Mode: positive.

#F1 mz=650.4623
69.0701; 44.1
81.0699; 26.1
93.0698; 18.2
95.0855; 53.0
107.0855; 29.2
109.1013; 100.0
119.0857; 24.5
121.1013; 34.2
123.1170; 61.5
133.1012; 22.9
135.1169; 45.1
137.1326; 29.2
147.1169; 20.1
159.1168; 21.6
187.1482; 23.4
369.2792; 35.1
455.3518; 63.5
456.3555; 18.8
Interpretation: C37H64NO8+; most likely C37H60O8 as [M+NH4]+. No structure assigned. Likely class: Prenol lipids. It comes off at 4.2 min.
Peak assignments: 69.0701 = C5H9+ | 81.0699 = C6H9+ | 93.0698 = C7H9+ | 95.0855 = C7H11+ | 107.0855 = C8H11+ | 109.1013 = C8H13+ | 119.0857 = C9H11+ | 121.1013 = C9H13+ | 123.1170 = C9H15+ | 133.1012 = C10H13+ | 135.1169 = C10H15+ | 137.1326 = C10H17+ | 147.1169 = C11H15+ | 159.1168 = C12H15+ | 187.1482 = C14H19+ | 369.2792 = C25H37O2+ | 455.3518 = C30H47O3+

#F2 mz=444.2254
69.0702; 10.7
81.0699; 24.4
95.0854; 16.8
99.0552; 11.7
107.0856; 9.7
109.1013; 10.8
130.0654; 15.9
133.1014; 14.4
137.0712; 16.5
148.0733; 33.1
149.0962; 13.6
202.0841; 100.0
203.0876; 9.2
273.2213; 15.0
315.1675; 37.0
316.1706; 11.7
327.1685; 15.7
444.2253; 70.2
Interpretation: Tentative composition C25H31N3NaO3+. This scan alone may not settle the call. It comes off at 4.2 min.
Peak assignments: 69.0702 = C5H9+ | 81.0699 = C6H9+ | 95.0854 = C7H11+ | 99.0552 = C4H7N2O+ | 107.0856 = C8H11+ | 109.1013 = C8H13+ | 130.0654 = C9H8N+ | 133.1014 = C10H13+ | 137.0712 = C7H9N2O+ | 148.0733 = C7H11NNaO+ | 149.0962 = C10H13O+ | 202.0841 = C10H13NNaO2+ | 273.2213 = C19H29O+ | 315.1675 = C16H24N2NaO3+ | 327.1685 = C17H24N2NaO3+ | 444.2253 = precursor

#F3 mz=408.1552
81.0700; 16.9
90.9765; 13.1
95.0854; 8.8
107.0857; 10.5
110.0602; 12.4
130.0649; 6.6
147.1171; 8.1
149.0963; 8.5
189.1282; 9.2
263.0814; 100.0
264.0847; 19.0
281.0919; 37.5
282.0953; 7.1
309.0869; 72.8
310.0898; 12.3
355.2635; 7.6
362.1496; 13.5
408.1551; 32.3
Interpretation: C22H22N3O5+; most likely C22H21N3O5 as [M+H]+. No structure assigned. It comes off at 4.3 min.
Peak assignments: 81.0700 = C6H9+ | 95.0854 = C7H11+ | 107.0857 = C8H11+ | 110.0602 = C6H8NO+ | 130.0649 = C9H8N+ | 147.1171 = C11H15+ | 149.0963 = C10H13O+ | 189.1282 = C13H17O+ | 263.0814 = C16H11N2O2+ | 281.0919 = C16H13N2O3+ | 309.0869 = C17H13N2O4+ loss of C5H9NO | 362.1496 = C21H20N3O3+ loss of CH2O2 | 408.1551 = precursor
Possible structures for C22H21N3O5 [M+H]+ (probability): CC(C)C(NC(=O)c1cc2c([nH]c3ccccc32)c(-c2ccc(CO)o2)n1)C(=O)O (in silico): 0.23 | other: 0.77

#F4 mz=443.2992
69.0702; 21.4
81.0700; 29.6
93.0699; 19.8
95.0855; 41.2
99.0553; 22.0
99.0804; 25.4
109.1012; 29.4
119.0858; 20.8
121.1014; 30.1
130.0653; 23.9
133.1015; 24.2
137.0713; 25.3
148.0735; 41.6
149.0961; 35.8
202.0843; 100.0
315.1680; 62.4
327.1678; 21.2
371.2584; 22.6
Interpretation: Fragments with one fitting formula: 149.0961 C10H13O+, 137.0713 C7H9N2O+, 133.1015 C10H13+, 130.0653 C9H8N+, 121.1014 C9H13+, 119.0858 C9H11+, 109.1012 C8H13+, 99.0804 C6H11O+, 99.0553 C4H7N2O+, 95.0855 C7H11+, 93.0699 C7H9+, 81.0700 C6H9+, 69.0702 C5H9+. It comes off at 4.3 min.

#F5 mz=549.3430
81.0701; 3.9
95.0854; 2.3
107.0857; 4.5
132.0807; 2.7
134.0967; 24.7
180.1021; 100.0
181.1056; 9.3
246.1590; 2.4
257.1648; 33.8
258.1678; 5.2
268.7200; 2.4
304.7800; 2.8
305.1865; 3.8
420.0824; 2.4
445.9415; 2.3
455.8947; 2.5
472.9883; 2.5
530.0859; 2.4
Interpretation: Fragments with one fitting formula: 134.0967 C9H12N+. Tentative formulas, best first: C32H45N4O4+ (score 0.08, explains 68%). It comes off at 4.3 min.

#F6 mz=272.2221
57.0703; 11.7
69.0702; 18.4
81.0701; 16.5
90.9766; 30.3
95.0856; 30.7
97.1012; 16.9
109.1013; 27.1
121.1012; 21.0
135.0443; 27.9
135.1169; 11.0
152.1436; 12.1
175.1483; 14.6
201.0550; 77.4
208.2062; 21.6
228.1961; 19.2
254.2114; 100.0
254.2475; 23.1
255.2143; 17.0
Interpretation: C15H30NO3+; most likely C15H29NO3 as [M+H]+. No structure assigned. It comes off at 4.4 min.
Peak assignments: 57.0703 = C4H9+ | 69.0702 = C5H9+ | 81.0701 = C6H9+ | 95.0856 = C7H11+ | 97.1012 = C7H13+ | 109.1013 = C8H13+ | 121.1012 = C9H13+ | 135.1169 = C10H15+ | 152.1436 = C10H18N+ | 175.1483 = C13H19+ loss of C2H11NO3 | 208.2062 = C14H26N+ loss of CH2O2 + H2O | 228.1961 = C13H26NO2+ loss of C2H4O | 254.2114 = C15H28NO2+ loss of H2O

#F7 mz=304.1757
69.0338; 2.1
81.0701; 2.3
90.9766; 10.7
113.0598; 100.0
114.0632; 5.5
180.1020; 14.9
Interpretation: [M+NH4]+ of C14H22O6; best candidate, uncertain: C=C(C)C(=O)OCCOCCOCCOC(=O)C(=C)C. Likely class: Carboxylic acids and derivatives. It comes off at 4.4 min.
Peak assignments: 113.0598 = C6H9O2+
Possible structures for C14H22O6 [M+NH4]+ (probability): C=C(C)C(=O)OCCOCCOCCOC(=O)C(=C)C: 0.51 | C=C(C)C(=O)OC(C)OC(C)OC(C)OC(=O)C(=C)C: 0.03 | other: 0.46

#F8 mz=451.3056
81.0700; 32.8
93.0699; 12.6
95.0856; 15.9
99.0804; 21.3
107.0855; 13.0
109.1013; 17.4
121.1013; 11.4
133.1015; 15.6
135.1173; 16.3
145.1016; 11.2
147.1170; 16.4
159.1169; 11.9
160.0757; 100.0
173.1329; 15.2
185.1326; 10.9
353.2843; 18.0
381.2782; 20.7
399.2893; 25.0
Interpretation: Fragments with one fitting formula: 173.1329 C13H17+, 159.1169 C12H15+, 147.1170 C11H15+, 145.1016 C11H13+, 135.1173 C10H15+, 133.1015 C10H13+, 121.1013 C9H13+, 109.1013 C8H13+, 107.0855 C8H11+, 99.0804 C6H11O+, 95.0856 C7H11+, 93.0699 C7H9+, 81.0700 C6H9+. It comes off at 4.4 min.

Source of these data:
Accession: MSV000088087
